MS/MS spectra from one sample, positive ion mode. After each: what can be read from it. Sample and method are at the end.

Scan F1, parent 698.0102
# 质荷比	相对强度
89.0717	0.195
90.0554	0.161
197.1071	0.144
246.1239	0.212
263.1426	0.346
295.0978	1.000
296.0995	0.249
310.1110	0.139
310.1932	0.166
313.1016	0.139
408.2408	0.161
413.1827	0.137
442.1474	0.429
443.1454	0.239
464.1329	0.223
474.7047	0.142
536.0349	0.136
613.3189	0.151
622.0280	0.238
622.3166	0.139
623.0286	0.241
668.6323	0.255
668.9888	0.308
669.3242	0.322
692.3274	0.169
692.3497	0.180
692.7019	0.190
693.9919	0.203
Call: By mass alone: 90.0554 C3H8NO2+, 89.0717 C3H9N2O+. Retention 133 s.

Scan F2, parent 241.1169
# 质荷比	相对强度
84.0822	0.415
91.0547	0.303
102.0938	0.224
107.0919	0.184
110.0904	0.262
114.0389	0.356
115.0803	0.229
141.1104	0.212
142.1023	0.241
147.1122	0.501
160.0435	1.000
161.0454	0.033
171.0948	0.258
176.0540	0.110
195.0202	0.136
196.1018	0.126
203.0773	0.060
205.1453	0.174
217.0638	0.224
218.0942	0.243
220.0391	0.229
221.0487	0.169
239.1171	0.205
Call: By mass alone: 147.1122 C6H15N2O2+, 84.0822 C5H10N+. Retention 154 s.

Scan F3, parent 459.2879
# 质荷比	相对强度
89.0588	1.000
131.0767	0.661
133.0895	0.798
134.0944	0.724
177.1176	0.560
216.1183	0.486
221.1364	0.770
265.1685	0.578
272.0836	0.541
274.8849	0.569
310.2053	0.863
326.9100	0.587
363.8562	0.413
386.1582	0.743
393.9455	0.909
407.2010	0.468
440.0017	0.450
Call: Tentative composition C20H43O11+. A better scan would help confirm this. Retention 161 s.

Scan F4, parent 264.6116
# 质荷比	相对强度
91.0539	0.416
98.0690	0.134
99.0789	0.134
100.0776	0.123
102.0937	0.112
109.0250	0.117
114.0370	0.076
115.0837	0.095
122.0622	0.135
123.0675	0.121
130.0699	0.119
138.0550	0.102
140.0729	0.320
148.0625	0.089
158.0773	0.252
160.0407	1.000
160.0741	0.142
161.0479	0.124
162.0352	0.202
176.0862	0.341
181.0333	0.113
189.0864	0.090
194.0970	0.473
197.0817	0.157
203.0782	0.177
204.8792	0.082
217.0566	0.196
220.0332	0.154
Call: Unassigned. Retention 167 s.

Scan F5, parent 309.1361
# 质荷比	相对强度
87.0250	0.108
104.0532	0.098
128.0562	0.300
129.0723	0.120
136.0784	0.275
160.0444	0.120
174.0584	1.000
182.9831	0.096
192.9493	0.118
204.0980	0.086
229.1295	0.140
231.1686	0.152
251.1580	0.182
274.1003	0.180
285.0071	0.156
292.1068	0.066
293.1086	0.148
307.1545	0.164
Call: Precursor loses H2O + NH3 to 274.1003, C6H12O6 to 129.0723. Retention 167 s.

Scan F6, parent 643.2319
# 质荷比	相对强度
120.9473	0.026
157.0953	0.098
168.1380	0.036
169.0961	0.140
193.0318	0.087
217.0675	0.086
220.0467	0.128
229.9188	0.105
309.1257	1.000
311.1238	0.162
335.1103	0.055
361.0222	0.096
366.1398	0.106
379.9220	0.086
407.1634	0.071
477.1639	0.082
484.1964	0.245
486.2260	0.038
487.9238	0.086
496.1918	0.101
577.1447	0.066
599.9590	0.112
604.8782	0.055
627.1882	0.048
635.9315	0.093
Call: No annotation. Retention 265 s.

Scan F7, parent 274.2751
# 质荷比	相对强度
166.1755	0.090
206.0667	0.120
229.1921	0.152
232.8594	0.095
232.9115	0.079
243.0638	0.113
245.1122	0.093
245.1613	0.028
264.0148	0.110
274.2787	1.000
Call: Tentative composition C16H36NO2+. A better scan would help confirm this. Retention 274 s.

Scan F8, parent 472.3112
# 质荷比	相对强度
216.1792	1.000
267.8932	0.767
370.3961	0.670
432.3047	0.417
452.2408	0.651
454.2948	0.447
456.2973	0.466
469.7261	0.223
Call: Tentative composition C26H43NNaO5+. Another ion of the same compound would help confirm this. Retention 284 s.

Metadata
Species: Homo sapiens
Mass spectrometer: maXis
Study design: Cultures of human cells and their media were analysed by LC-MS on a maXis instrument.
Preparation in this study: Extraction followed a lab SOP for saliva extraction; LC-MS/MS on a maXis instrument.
Sample: method: maXis; material: cell culture
Dataset: Human cell cultures
